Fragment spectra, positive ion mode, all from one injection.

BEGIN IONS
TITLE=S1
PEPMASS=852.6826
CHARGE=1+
185.077 5
184.073 100 C5H15NO4P+
146.982 3
125.000 20 C2H6O4P+
98.984 3
95.086 2
86.097 33 C5H12N+
71.073 3
67.055 2
60.081 6 C3H10N+
END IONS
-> A weak lead: PC O-42:4, C50H94NO7P, [M+H]+. Estimated probability 0.68. Observed at 305 s.

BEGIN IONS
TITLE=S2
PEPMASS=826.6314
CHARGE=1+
197.081 7 C10H13O4+
185.077 6
184.073 100 C5H15NO4P+
125.000 23 C2H6O4P+
98.984 3
95.086 3
86.097 35 C5H12N+
81.070 5 C6H9+
71.073 4
60.081 6 C3H10N+
END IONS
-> Ion formula probably C47H89NO8P+. Observed at 315 s.

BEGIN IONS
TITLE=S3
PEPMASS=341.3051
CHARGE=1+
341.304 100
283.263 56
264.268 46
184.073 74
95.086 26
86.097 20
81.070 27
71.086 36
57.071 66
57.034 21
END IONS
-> Small ions: 95.086 C7H11+, 86.097 C5H12N+, 81.070 C6H9+, 71.086 C5H11+, 57.071 C4H9+, 57.034 C3H5O+. No formula scored well. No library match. Observed at 307 s.

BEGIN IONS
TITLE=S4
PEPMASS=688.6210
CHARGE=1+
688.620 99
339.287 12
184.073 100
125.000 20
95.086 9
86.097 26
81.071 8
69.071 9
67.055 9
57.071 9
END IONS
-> Small ions: 95.086 C7H11+, 86.097 C5H12N+, 81.071 C6H9+, 69.071 C5H9+, 67.055 C5H7+, 57.071 C4H9+. No formula scored well. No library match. Observed at 285 s.

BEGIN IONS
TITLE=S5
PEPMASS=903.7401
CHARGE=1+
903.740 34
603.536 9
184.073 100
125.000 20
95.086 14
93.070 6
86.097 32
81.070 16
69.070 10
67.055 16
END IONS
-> Small ions: 95.086 C7H11+, 93.070 C7H9+, 86.097 C5H12N+, 81.070 C6H9+, 69.070 C5H9+, 67.055 C5H7+. No formula scored well. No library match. Observed at 295 s.

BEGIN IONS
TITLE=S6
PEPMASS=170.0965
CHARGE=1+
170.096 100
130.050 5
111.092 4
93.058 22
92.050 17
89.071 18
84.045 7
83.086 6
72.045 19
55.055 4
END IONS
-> Ion formula C12H12N+; adduct and structure open. Observed at 294 s.

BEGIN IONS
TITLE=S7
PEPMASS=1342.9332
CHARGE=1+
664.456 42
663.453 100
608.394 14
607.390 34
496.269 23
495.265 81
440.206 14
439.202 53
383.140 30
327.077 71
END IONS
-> Ion formula C84H130NO8P2+; adduct and structure open. Another ion of the same compound would help confirm this. Observed at 300 s.

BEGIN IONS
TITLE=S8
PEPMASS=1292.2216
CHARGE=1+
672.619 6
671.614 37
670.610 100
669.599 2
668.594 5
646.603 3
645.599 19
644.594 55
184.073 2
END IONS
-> Ion formula C84H159N2O6+; adduct and structure open. Another ion of the same compound would help confirm this. Some main peaks are unassigned, so the spectrum may be mixed. Observed at 314 s.

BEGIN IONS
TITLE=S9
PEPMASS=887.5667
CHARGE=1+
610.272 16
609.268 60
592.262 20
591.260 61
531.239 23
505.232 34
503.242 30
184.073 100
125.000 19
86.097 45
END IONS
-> Small ions: 86.097 C5H12N+. No formula scored well. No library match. Observed at 290 s.

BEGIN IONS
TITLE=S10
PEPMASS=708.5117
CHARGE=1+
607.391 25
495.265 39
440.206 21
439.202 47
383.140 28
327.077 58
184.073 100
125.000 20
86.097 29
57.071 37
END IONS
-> Small ions: 86.097 C5H12N+, 57.071 C4H9+. No formula scored well. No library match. Observed at 298 s.

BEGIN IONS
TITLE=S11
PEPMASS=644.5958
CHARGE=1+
644.595 100 precursor
628.603 9
282.278 5
264.268 61
262.252 29
252.268 4
82.066 16 C5H8N+
81.070 6 C6H9+
79.055 5 C6H7+
67.055 6 C5H7+
END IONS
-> A weak lead: Cer 40:1;O2, C40H79NO3, [M+Na]+. Estimated probability 0.57. Observed at 307 s.

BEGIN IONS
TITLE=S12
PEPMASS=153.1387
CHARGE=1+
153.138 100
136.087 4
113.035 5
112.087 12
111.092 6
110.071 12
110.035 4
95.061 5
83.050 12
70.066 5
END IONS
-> Ion formula probably C9H17N2+. This scan alone may not settle the call. Observed at 315 s.

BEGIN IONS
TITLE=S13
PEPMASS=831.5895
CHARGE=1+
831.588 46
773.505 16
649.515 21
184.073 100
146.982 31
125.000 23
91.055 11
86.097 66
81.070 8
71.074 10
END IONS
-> Small ions: 91.055 C7H7+, 86.097 C5H12N+, 81.070 C6H9+. No formula scored well. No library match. Observed at 314 s.

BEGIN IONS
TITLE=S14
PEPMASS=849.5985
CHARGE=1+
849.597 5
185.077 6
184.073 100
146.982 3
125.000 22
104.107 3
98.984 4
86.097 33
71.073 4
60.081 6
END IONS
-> Small ions: 86.097 C5H12N+, 60.081 C3H10N+. No formula scored well. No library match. Observed at 292 s.

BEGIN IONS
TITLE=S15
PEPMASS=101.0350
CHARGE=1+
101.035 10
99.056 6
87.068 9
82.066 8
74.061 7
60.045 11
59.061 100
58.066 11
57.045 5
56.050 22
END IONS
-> Ion C3H5N2O2+, likely [M+H]+ of C3H4N2O2; structure open. Some main peaks are unassigned, so the spectrum may be mixed. Observed at 296 s.

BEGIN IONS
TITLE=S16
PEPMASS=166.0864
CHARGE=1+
166.085 3 precursor
148.086 6
125.082 18
124.087 23
124.050 4
121.084 9
120.081 100 C8H10N+ phenylalanine immonium
103.054 6 C8H7+ (CH5NO2 lost)
83.061 10
83.024 4
END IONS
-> [M+H]+ of C9H11NO2, probably Phenylalanine, NC(Cc1ccccc1)C(=O)O. Class: Carboxylic acids and derivatives. Estimated probability 0.88. Observed at 291 s.
Chance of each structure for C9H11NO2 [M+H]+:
- Phenylalanine, NC(Cc1ccccc1)C(=O)O (88%)
- other (12%)

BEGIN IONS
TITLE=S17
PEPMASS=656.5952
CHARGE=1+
656.594 100 precursor
638.609 12
358.978 10
282.279 16 C18H36NO+
264.268 15
116.053 15
81.070 10 C6H9+
67.055 12 C5H7+
60.045 39 C2H6NO+
57.071 10 C4H9+
END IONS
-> Ion C41H79NNaO3+, likely [M+Na]+ of C41H79NO3; structure open. Estimated probability 0.70. Observed at 293 s.

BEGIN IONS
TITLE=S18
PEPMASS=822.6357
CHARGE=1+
185.077 5
184.073 100 C5H15NO4P+
146.982 4
125.000 21 C2H6O4P+
104.107 2
98.984 4
86.097 35 C5H12N+
71.074 4
60.081 6 C3H10N+
END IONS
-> Likely the lipid PC O-40:5 (C48H88NO7P, [M+H]+). Estimated probability 0.89. Observed at 313 s.

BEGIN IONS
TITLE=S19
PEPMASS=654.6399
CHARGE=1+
636.627 53
358.980 25
282.278 43
264.268 51 C18H34N+
262.252 26 C18H32N+
95.086 27 C7H11+
81.070 41 C6H9+
67.055 29 C5H7+
60.045 100 C2H6NO+
57.071 30 C4H9+
END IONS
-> A weak lead: Cer 41:0;O3, C41H83NO4, [M+H]+. Estimated probability 0.56. Observed at 296 s.

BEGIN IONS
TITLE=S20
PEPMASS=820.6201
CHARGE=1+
185.077 4
184.073 100 C5H15NO4P+
146.982 5
125.000 21 C2H6O4P+
104.107 3
98.984 4
86.097 37 C5H12N+
71.073 5
60.081 5 C3H10N+
57.071 3
END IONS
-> Likely the lipid PC O-40:6 (C48H86NO7P, [M+H]+). Estimated probability 0.76. Observed at 302 s.

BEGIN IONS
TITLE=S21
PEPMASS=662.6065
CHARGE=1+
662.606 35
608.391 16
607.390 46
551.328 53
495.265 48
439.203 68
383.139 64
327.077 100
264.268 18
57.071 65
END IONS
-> Ion formula probably C40H81NNaO4+. Another ion of the same compound would help confirm this. Some main peaks are unassigned, so the spectrum may be mixed. Observed at 295 s.

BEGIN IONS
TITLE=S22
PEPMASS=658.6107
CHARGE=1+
658.609 100 precursor
360.977 8
264.268 8 C18H34N+
116.053 10
95.086 4 C7H11+
88.022 7
82.066 4 C5H8N+
81.070 4 C6H9+
67.055 4 C5H7+
57.070 3 C4H9+
END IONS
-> Ion formula probably C41H81NNaO3+. Estimated probability 0.71. Observed at 314 s.

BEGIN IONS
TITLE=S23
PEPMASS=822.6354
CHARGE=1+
185.077 6
184.073 100 C5H15NO4P+
146.982 2
125.000 20 C2H6O4P+
104.107 2
98.984 3
86.097 31 C5H12N+
71.073 3
60.081 6 C3H10N+
END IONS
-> Likely the lipid PC O-40:5 (C48H88NO7P, [M+H]+). Estimated probability 0.89. Observed at 292 s.

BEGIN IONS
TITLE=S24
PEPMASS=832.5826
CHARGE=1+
773.507 13 C43H75NaO8P+ (C3H9N lost)
649.516 21
184.073 100
146.982 37 C2H5NaO4P+
125.000 20
91.055 11 C7H7+
86.097 74 C5H12N+
81.070 11 C6H9+
71.073 13
67.055 9 C5H7+
END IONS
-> Ion formula probably C46H84NNaO8P+. Class: Glycerophospholipids. Estimated probability 0.57. Observed at 288 s.

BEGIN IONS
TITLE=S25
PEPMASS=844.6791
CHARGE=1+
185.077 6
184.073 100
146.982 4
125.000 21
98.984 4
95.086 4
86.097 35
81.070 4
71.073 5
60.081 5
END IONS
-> Small ions: 86.097 C5H12N+, 60.081 C3H10N+. No formula scored well. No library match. Observed at 295 s.

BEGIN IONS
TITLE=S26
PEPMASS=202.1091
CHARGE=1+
202.109 49 precursor
200.237 6
163.097 6 C8H11N4+ (C2HN lost)
161.082 100 C8H9N4+ (C2H3N lost)
120.056 20 C6H6N3+ (C4H6N2 lost)
105.070 6
95.061 7 C5H7N2+ (C5H5N3 lost)
86.097 11
85.029 6
71.083 9
END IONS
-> Ion formula probably C10H12N5+. Estimated probability 0.83. Observed at 312 s.

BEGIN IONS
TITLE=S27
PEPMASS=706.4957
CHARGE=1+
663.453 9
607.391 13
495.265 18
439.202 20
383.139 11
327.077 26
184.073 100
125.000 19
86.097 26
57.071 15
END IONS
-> Small ions: 86.097 C5H12N+, 57.071 C4H9+. No formula scored well. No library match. Observed at 298 s.

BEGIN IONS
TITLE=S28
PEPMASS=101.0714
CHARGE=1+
101.071 6 precursor
99.056 7
87.068 9
82.066 8
74.061 6 C3H8NO+ (HCN lost)
60.045 10 C2H6NO+ (C2H3N lost)
59.061 100 C2H7N2+ (C2H2O lost)
58.066 10 C3H8N+ (HNCO lost)
56.050 22 C3H6N+ (CH3NO lost)
55.055 4
END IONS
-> Ion C4H9N2O+, likely [M+H]+ of C4H8N2O; structure open. Estimated probability 0.82. Observed at 292 s.

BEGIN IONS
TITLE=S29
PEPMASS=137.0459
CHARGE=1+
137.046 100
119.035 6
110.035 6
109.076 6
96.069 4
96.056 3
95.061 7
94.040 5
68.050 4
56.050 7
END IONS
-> Ion C5H5N4O+, likely [M+H]+ of C5H4N4O; structure open. Observed at 289 s.

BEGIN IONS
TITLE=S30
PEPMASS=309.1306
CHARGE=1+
309.130 100 precursor
307.263 2
141.993 2
109.101 3 C8H13+
97.102 2 C7H13+
95.086 14 C7H11+
81.070 14 C6H9+
69.070 2 C5H9+
67.055 8 C5H7+
55.055 2 C4H7+
END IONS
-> Ion C14H22NaO6+, likely [M+Na]+ of C14H22O6; structure open. Another ion of the same compound would help confirm this. Estimated probability 0.72. Observed at 286 s.

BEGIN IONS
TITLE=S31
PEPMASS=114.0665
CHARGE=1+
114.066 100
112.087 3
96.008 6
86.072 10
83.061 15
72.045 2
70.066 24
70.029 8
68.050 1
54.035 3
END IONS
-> Ion formula C4H8N3O+; adduct and structure open. Observed at 284 s.

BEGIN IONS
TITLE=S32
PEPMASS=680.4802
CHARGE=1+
663.453 32 C42H64O4P+ (NH3 lost)
608.394 21
607.391 52 C38H56O4P+ (C4H11N lost)
551.329 24 C34H48O4P+ (C8H19N lost)
495.265 58 C30H40O4P+ (C12H27N lost)
440.206 21
439.203 78 C26H32O4P+
383.140 47 C22H24O4P+
327.077 100 C18H16O4P+
57.071 54 C4H9+ from *C(C)(C)C
END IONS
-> [M+NH4]+ of C42H63O4P, probably Tris(2,4-di-tert-butylphenyl)phosphate, CC(C)(C)c1ccc(OP(=O)(Oc2ccc(C(C)(C)C)cc2C(C)(C)C)Oc2ccc(C(C)(C)C)cc2C(C)(C)C)c(C(C)(C)C)c1. Class: Organic phosphoric acids and derivatives. Estimated probability 0.72. Observed at 297 s.
Chance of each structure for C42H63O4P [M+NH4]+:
- Tris(2,4-di-tert-butylphenyl)phosphate, CC(C)(C)c1ccc(OP(=O)(Oc2ccc(C(C)(C)C)cc2C(C)(C)C)Oc2ccc(C(C)(C)C)cc2C(C)(C)C)c(C(C)(C)C)c1 (72%)
- other (28%)

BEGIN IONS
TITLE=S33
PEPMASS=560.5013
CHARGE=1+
560.500 85 precursor
265.272 38
264.268 100
95.086 26 C7H11+
82.066 23 C5H8N+
81.070 28 C6H9+
69.070 20 C5H9+
67.055 24 C5H7+
57.071 16 C4H9+
55.055 17 C4H7+
END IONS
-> Ion formula probably C34H67NNaO3+. Estimated probability 0.59. Observed at 292 s.

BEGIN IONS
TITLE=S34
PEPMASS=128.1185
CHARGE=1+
111.092 20 C6H11N2+ (NH3 lost)
87.056 8
84.081 33 C5H10N+ (CH4N2 lost)
84.045 100
82.066 48 C5H8N+ (CH6N2 lost)
72.081 8 C4H10N+ (C2H4N2 lost)
70.066 24 C4H8N+ (C2H6N2 lost)
59.061 12 C2H7N2+ (C4H7N lost)
57.045 8 C2H5N2+ (C4H9N lost)
55.055 9 C4H7+ (C2H7N3 lost)
END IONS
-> Ion formula C6H14N3+; adduct and structure open. Estimated probability 0.99. Observed at 305 s.

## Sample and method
Source: Mus musculus
Acquired on: Q Exactive Plus
Preparation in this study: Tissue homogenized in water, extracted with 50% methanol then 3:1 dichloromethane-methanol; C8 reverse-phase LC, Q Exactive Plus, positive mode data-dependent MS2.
Run details: time: 10 days of treatment; health: acute Chagas disease (T. cruzi infected); intestine segment position: B; material: large intestine tissue; treatment: vehicle
Dataset: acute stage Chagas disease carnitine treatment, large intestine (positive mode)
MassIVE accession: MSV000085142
